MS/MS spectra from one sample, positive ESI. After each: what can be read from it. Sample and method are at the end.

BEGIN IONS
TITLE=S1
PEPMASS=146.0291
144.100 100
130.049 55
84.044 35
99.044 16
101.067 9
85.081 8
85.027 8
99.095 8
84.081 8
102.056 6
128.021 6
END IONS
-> Not annotated. tR 0.3 min.

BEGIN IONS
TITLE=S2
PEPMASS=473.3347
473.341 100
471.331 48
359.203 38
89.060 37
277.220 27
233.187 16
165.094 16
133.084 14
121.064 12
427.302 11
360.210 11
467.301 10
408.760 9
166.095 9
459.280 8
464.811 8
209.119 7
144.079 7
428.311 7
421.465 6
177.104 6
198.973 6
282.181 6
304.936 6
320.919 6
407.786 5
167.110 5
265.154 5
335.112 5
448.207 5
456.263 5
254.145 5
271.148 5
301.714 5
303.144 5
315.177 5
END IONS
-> Precursor loses CH3NO to 428.311. Fragments with one fitting formula: 89.060 C4H9O2+. tR 8.5 min.

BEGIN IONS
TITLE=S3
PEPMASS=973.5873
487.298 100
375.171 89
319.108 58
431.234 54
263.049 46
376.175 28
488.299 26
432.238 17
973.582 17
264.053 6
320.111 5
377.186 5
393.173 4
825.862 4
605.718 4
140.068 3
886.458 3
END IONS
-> Best ion formula, uncertain: C58H87O8P2+. This ion alone may not settle the call. tR 8.8 min.

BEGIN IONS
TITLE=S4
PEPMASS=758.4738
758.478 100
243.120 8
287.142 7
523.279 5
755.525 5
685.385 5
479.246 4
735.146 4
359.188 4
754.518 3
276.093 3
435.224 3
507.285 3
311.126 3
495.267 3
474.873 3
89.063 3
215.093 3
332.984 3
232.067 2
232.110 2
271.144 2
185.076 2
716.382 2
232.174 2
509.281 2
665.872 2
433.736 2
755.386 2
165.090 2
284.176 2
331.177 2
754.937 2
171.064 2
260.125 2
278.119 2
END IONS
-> Candidate ion formulas, none certain: C43H69NO8P+ 0.11. tR 9.1 min.

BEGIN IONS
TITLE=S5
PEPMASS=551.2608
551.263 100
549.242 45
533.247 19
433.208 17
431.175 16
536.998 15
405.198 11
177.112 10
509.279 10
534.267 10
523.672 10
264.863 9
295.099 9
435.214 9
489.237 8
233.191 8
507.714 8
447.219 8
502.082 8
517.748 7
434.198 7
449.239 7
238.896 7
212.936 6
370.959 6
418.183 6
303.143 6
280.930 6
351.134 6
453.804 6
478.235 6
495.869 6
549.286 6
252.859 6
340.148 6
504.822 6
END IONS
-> Precursor loses H2O to 533.247. Candidate ion formulas, none certain: C27H39N2O10+ 0.09. tR 9.1 min.

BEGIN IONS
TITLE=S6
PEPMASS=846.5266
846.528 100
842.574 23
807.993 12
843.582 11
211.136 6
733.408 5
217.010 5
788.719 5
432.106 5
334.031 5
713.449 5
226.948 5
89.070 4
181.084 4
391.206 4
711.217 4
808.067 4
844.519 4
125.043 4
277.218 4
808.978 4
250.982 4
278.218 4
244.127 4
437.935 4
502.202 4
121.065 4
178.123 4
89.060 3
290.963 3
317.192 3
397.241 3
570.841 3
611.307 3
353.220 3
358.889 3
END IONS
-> Fragments with one fitting formula: 89.070 C3H9N2O+, 89.060 C4H9O2+. tR 9.7 min.

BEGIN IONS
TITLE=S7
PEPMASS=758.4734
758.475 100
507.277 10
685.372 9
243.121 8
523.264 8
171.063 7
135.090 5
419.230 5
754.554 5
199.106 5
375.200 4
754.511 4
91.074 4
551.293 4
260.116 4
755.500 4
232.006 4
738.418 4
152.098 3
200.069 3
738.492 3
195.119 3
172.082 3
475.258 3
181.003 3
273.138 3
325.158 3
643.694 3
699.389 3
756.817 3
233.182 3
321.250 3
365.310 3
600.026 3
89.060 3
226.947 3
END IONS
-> Fragments with one fitting formula: 91.074 C4H11O2+, 89.060 C4H9O2+. tR 10.2 min.

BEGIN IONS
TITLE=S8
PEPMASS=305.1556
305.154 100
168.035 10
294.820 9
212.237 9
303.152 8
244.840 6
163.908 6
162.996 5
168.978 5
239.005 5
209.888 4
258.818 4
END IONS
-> Best ion formula, uncertain: C16H22ClN4+. This scan alone may not settle the call. tR 11.4 min.

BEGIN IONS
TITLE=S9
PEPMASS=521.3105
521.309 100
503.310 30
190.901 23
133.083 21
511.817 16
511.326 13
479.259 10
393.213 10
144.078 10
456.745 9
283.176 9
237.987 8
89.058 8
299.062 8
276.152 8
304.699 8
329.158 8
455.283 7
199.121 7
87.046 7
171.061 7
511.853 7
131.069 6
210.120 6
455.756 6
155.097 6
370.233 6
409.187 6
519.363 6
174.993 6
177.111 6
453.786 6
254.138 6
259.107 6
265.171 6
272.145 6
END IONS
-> Precursor loses C3H6 to 479.259. Fragments with one fitting formula: 89.058 C4H9O2+. tR 13.0 min.

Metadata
Organism or sample type: Citrus sinensis
Acquired on: maXis 4G
This injection: extract: ethanol (100%); material: leaf
Dataset: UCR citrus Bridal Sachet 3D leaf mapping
